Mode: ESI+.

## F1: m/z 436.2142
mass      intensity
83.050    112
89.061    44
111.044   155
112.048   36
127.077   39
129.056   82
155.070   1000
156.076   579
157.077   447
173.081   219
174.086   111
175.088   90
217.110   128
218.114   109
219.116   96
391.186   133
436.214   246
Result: Reads as magnesium adduct ion (MgC16H34N3O9+). Estimated probability 0.76. Observed at 0.1 min.

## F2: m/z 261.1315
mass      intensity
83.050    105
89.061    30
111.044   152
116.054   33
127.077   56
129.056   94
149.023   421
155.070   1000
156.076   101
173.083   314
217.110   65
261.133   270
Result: Reads as magnesium adduct ion (MgC12H19N3O2+). Estimated probability 0.65. Observed at 0.1 min.

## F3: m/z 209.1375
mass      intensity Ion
89.061    667       C4H9O2+
103.076   1000      C5H11O2+ (piece *CCOCCOC)
108.084   54
133.086   396
147.103   65        C7H15O3+ (piece *CCOCCOCCOC)
177.146   55
Result: [M+H]+ of C9H20O5, probably COCCOCCOCCOCCO. Class: Organooxygen compounds. Estimated probability 0.71. Observed at 0.1 min.
Possible structures for C9H20O5 [M+H]+ (probability): COCCOCCOCCOCCO: 0.71; none of these: 0.29

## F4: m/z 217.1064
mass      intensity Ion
83.050    162       C5H7O+
85.065    32
89.060    91        C4H9O2+
101.060   137       C5H9O2+
111.044   462       C6H7O2+
112.047   40
127.075   57        C7H11O2+ loss of C3H6O3
129.055   258       C6H9O3+ loss of C4H8O2
141.000   34
155.070   1000
156.073   106
173.081   850       C8H13O4+ loss of C2H4O
174.084   94
199.096   98        C10H15O4+ loss of H2O
217.107   712       C10H17O5+ (precursor)
Result: Tentatively Lactone G (AA-DEG), O=C1CCCCC(=O)OCCOCCO1 (C10H16O5, [M+H]+). Estimated probability 0.63. Observed at 0.1 min.
Possible structures for C10H16O5 [M+H]+ (probability): Lactone G (AA-DEG), O=C1CCCCC(=O)OCCOCCO1: 0.63; none of these: 0.37

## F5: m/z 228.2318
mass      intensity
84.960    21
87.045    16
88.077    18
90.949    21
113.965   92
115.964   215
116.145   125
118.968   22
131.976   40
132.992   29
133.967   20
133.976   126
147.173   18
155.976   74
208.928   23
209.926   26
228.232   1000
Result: Ion formula probably C14H30NO+. Observed at 0.2 min.

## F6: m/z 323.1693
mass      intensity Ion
89.061    31
101.061   51        C5H9O2+
111.046   197       C6H7O2+
129.056   113       C6H9O3+
140.069   63
155.070   505
173.081   530       C8H13O4+
174.086   46
199.099   121
217.110   1000
218.114   118
261.136   56        C12H21O6+ loss of C2H6O2
Result: The ion is C14H27O8+. Class: Fatty Acyls. Estimated probability 0.98. Observed at 0.2 min.

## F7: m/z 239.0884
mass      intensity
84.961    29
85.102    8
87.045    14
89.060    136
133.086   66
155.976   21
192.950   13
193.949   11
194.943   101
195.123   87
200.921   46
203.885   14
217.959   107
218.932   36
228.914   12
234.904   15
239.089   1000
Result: The ion is C10H16NaO5+. Another ion of the same compound would help confirm this. Observed at 0.2 min.

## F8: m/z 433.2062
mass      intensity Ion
83.050    66        C5H7O+
111.044   132       C6H7O2+
127.075   47        C7H11O2+
129.055   62        C6H9O3+
155.070   1000
156.073   92
173.081   228       C8H13O4+
217.107   158       C10H17O5+
389.180   81        C18H29O9+ loss of C2H4O
433.206   362       C20H33O10+ (precursor)
Result: Tentatively 1,4,7,14,17,20-hexaoxacyclohexacosane-8,13,21,26-tetrone, O=C1CCCCC(=O)OCCOCCOC(=O)CCCCC(=O)OCCOCCO1 (C20H32O10, [M+H]+). Class: Carboxylic acids and derivatives. Estimated probability 0.67. Observed at 0.2 min.
Possible structures for C20H32O10 [M+H]+ (probability): 1,4,7,14,17,20-hexaoxacyclohexacosane-8,13,21,26-tetrone, O=C1CCCCC(=O)OCCOCCOC(=O)CCCCC(=O)OCCOCCO1: 0.67; none of these: 0.33

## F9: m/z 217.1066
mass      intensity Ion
83.050    156       C5H7O+
87.044    34
89.024    31
89.060    121       C4H9O2+
101.060   156       C5H9O2+
111.044   545       C6H7O2+
112.047   42
127.075   53        C7H11O2+ loss of C3H6O3
129.054   306       C6H9O3+ loss of C4H8O2
155.070   1000
156.073   105
173.081   881       C8H13O4+ loss of C2H4O
174.084   93
194.943   204
199.096   97        C10H15O4+ loss of H2O
217.106   798       C10H17O5+ (precursor)
Result: Tentatively Lactone G (AA-DEG), O=C1CCCCC(=O)OCCOCCO1 (C10H16O5, [M+H]+). Estimated probability 0.63. Observed at 0.2 min.
Possible structures for C10H16O5 [M+H]+ (probability): Lactone G (AA-DEG), O=C1CCCCC(=O)OCCOCCO1: 0.63; none of these: 0.37

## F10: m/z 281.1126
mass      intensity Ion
87.045    65        C4H7O2+
89.061    368       C4H9O2+
106.066   38
107.070   329       C4H11O3+
121.077   32
149.025   42        C8H5O3+
150.028   35
175.052   172       C9H7N2O2+
176.056   34
193.063   66        C9H9N2O3+ loss of C4H8O2
193.100   291       C10H13N2O2+ loss of C3H4O3
200.203   37
219.046   39
219.076   1000      C11H11N2O3+ loss of C2H6O2
220.083   163
231.901   38
237.087   446       C11H13N2O4+ loss of C2H4O
238.095   44
Result: Ion formula probably C13H17N2O5+. A better scan would help confirm this. Estimated probability 0.64. Observed at 0.2 min.
Possible structures for C13H18N2O6 [M+H-H2O]+ (probability): Cc1ccc(NC(=O)OCCO)cc1NC(=O)OCCO: 0.18; none of these: 0.82

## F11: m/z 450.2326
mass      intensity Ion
83.049    36
111.044   112       C6H7O2+
129.054   40
155.070   979
156.073   103
173.081   244       C8H13O4+
199.096   33
217.107   182       C10H17O5+
261.133   31
389.180   114       C18H29O9+ loss of C2H7NO
390.182   40
433.206   1000      C20H33O10+ loss of NH3
434.209   283
435.211   46
Result: [M+NH4]+ of C20H32O10, probably 1,4,7,14,17,20-hexaoxacyclohexacosane-8,13,21,26-tetrone, O=C1CCCCC(=O)OCCOCCOC(=O)CCCCC(=O)OCCOCCO1. Class: Carboxylic acids and derivatives. Estimated probability 0.74. Observed at 0.3 min.
Possible structures for C20H32O10 [M+NH4]+ (probability): 1,4,7,14,17,20-hexaoxacyclohexacosane-8,13,21,26-tetrone, O=C1CCCCC(=O)OCCOCCOC(=O)CCCCC(=O)OCCOCCO1: 0.74; none of these: 0.26

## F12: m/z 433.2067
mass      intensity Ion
83.050    66        C5H7O+
111.044   137       C6H7O2+
112.896   110
114.893   54
127.075   44        C7H11O2+
129.055   62        C6H9O3+
155.070   1000
156.073   97
173.081   222       C8H13O4+
196.878   50
212.851   378
214.850   68
217.107   166       C10H17O5+
348.775   31
389.180   88        C18H29O9+ loss of C2H4O
433.206   407       C20H33O10+ (precursor)
Result: Tentatively 1,4,7,14,17,20-hexaoxacyclohexacosane-8,13,21,26-tetrone, O=C1CCCCC(=O)OCCOCCOC(=O)CCCCC(=O)OCCOCCO1 or a related isomer (C20H32O10, [M+H]+). Class: Carboxylic acids and derivatives. Estimated probability 0.51. Observed at 0.3 min.
Possible structures for C20H32O10 [M+H]+ (probability): 1,4,7,14,17,20-hexaoxacyclohexacosane-8,13,21,26-tetrone, O=C1CCCCC(=O)OCCOCCOC(=O)CCCCC(=O)OCCOCCO1: 0.40; none of these: 0.60

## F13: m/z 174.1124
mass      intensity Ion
100.076   276       C5H10NO+ loss of C3H6O2
114.091   264       C6H12NO+ loss of C2H4O2
115.099   150
116.071   64        C5H10NO2+ loss of C3H6O
128.143   22
130.097   23
146.081   20        C6H12NO3+ loss of C2H4
156.885   10
158.092   21
174.112   1000      C8H16NO3+ (precursor)
Result: C8H16NO3+; most likely C8H15NO3 as [M+H]+. No structure assigned. Estimated probability 0.73. Observed at 0.3 min.
Possible structures for C8H15NO3 [M+H]+ (probability): CC(=O)CC(C)NC(C)C(=O)O: 0.13; none of these: 0.87

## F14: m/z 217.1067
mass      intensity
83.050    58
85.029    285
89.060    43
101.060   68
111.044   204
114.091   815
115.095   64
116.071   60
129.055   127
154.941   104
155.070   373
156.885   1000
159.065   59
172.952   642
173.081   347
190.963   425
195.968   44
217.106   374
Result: Ion formula probably C9H14N4NaO+. A better scan would help confirm this. Observed at 0.3 min.

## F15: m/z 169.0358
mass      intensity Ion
98.035    33        C3H4N3O+ loss of C2HNO2
109.076   16
112.896   28
119.002   13
119.030   20
124.087   59
125.107   18
126.030   132       C4H4N3O2+ loss of HNCO
137.041   17
141.040   256       C4H5N4O2+ loss of CO
142.045   12
144.040   13
147.025   35
151.048   23
152.009   66
154.941   20
165.036   17
169.035   1000      C5H5N4O3+ (precursor)
Result: Tentatively Uric acid, O=c1[nH]c(=O)c2[nH]c(O)nc2[nH]1 (C5H4N4O3, [M+H]+). A better scan would help confirm this. Estimated probability 0.57. Observed at 0.3 min.
Possible structures for C5H4N4O3 [M+H]+ (probability): Uric acid, O=c1[nH]c(=O)c2[nH]c(O)nc2[nH]1: 0.57; 7-hydroxy-3H-purine-2,6-dione, O=c1[nH]c(=O)c2c(ncn2O)[nH]1: 0.04; none of these: 0.39

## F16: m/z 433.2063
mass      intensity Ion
83.050    64        C5H7O+
111.044   131       C6H7O2+
127.075   45        C7H11O2+
129.054   57        C6H9O3+
155.070   1000
156.073   98
173.081   211       C8H13O4+
217.107   161       C10H17O5+
389.180   77        C18H29O9+ loss of C2H4O
433.206   358       C20H33O10+ (precursor)
Result: Tentatively 1,4,7,14,17,20-hexaoxacyclohexacosane-8,13,21,26-tetrone, O=C1CCCCC(=O)OCCOCCOC(=O)CCCCC(=O)OCCOCCO1 (C20H32O10, [M+H]+). Class: Carboxylic acids and derivatives. Estimated probability 0.67. Observed at 0.4 min.
Possible structures for C20H32O10 [M+H]+ (probability): 1,4,7,14,17,20-hexaoxacyclohexacosane-8,13,21,26-tetrone, O=C1CCCCC(=O)OCCOCCOC(=O)CCCCC(=O)OCCOCCO1: 0.67; none of these: 0.33

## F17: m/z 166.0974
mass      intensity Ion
106.065   40        C7H8N+ loss of CH4N2O
121.076   104       C7H9N2+ loss of CH3NO
123.092   35
124.076   82        C7H10NO+ loss of CH2N2
144.997   37
149.071   1000      C8H9N2O+ loss of NH3
150.074   112
166.097   70        C8H12N3O+ (precursor)
Result: C8H12N3O+; most likely C8H11N3O as [M+H]+. No structure assigned. Estimated probability 0.82. Observed at 0.4 min.
Possible structures for C8H11N3O [M+H]+ (probability): (3-amino-4-methylphenyl)urea, Cc1ccc(NC(N)=O)cc1N: 0.25; (5-amino-2-methylphenyl)urea, Cc1ccc(N)cc1NC(N)=O: 0.11; (3-amino-2-methylphenyl)urea, Cc1c(N)cccc1NC(N)=O: 0.03; none of these: 0.61

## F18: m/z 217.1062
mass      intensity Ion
83.050    171       C5H7O+
85.029    218       C4H5O2+
89.060    109       C4H9O2+
101.060   163       C5H9O2+
111.044   519       C6H7O2+
114.091   278
116.071   140
127.075   56        C7H11O2+ loss of C3H6O3
129.055   322       C6H9O3+ loss of C4H8O2
155.070   1000
156.040   100
156.074   102
172.953   158
173.081   906       C8H13O4+ loss of C2H4O
174.084   101
190.963   62
199.096   89        C10H15O4+ loss of H2O
217.106   967       C10H17O5+ (precursor)
Result: Tentatively Lactone G (AA-DEG), O=C1CCCCC(=O)OCCOCCO1 (C10H16O5, [M+H]+). Estimated probability 0.61. Observed at 0.4 min.
Possible structures for C10H16O5 [M+H]+ (probability): Lactone G (AA-DEG), O=C1CCCCC(=O)OCCOCCO1: 0.61; none of these: 0.39

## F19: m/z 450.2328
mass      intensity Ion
111.046   91        C6H7O2+
155.070   997
156.076   93
173.083   287       C8H13O4+
217.107   199       C10H17O5+
389.180   120       C18H29O9+ loss of C2H7NO
433.151   39
433.206   1000      C20H33O10+ loss of NH3
434.209   262
Result: [M+NH4]+ of C20H32O10, probably 1,4,7,14,17,20-hexaoxacyclohexacosane-8,13,21,26-tetrone, O=C1CCCCC(=O)OCCOCCOC(=O)CCCCC(=O)OCCOCCO1. Estimated probability 0.74. Observed at 0.4 min.
Possible structures for C20H32O10 [M+NH4]+ (probability): 1,4,7,14,17,20-hexaoxacyclohexacosane-8,13,21,26-tetrone, O=C1CCCCC(=O)OCCOCCOC(=O)CCCCC(=O)OCCOCCO1: 0.74; none of these: 0.26

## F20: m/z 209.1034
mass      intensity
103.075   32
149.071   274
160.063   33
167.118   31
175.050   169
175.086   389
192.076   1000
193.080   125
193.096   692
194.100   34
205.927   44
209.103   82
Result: C9H13N4O2+; most likely C9H12N4O2 as [M+H]+. No structure assigned. Some main peaks are unassigned, so the spectrum may be mixed. Observed at 0.4 min.

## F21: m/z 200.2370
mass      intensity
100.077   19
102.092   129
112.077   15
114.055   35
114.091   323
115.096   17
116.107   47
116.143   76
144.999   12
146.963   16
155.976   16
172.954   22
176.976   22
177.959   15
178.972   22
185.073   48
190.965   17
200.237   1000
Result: Ion formula probably C13H30N+. Observed at 0.4 min.

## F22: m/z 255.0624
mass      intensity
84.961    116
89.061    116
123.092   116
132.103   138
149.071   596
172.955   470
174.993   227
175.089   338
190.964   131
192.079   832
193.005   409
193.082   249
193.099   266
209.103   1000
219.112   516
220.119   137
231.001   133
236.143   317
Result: Ion formula probably C10H16KO5+. Another ion of the same compound would help confirm this. Some main peaks are unassigned, so the spectrum may be mixed. Observed at 0.5 min.

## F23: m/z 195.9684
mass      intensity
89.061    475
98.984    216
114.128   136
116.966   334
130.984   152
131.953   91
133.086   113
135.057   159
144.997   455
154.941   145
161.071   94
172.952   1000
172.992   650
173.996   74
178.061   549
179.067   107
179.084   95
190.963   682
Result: Likely inorganic or metal-containing ion. A better scan would help confirm this. Estimated probability 0.77. Observed at 0.5 min.

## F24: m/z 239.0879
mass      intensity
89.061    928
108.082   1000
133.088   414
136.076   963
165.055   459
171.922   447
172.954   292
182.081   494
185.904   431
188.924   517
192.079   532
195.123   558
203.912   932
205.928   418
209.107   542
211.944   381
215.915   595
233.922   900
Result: Ion formula probably C10H16NaO5+. Another ion of the same compound would help confirm this. Some main peaks are unassigned, so the spectrum may be mixed. Observed at 0.5 min.

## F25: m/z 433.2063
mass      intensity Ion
83.050    64        C5H7O+
111.044   127       C6H7O2+
127.075   42        C7H11O2+
129.055   58        C6H9O3+
155.070   1000
156.073   103
173.081   226       C8H13O4+
217.107   165       C10H17O5+
389.180   88        C18H29O9+ loss of C2H4O
433.206   403       C20H33O10+ (precursor)
Result: Tentatively 1,4,7,14,17,20-hexaoxacyclohexacosane-8,13,21,26-tetrone, O=C1CCCCC(=O)OCCOCCOC(=O)CCCCC(=O)OCCOCCO1 (C20H32O10, [M+H]+). Class: Carboxylic acids and derivatives. Estimated probability 0.67. Observed at 0.5 min.
Possible structures for C20H32O10 [M+H]+ (probability): 1,4,7,14,17,20-hexaoxacyclohexacosane-8,13,21,26-tetrone, O=C1CCCCC(=O)OCCOCCOC(=O)CCCCC(=O)OCCOCCO1: 0.67; none of these: 0.33

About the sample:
Source: Homo sapiens
Instrument: Q Exactive
Study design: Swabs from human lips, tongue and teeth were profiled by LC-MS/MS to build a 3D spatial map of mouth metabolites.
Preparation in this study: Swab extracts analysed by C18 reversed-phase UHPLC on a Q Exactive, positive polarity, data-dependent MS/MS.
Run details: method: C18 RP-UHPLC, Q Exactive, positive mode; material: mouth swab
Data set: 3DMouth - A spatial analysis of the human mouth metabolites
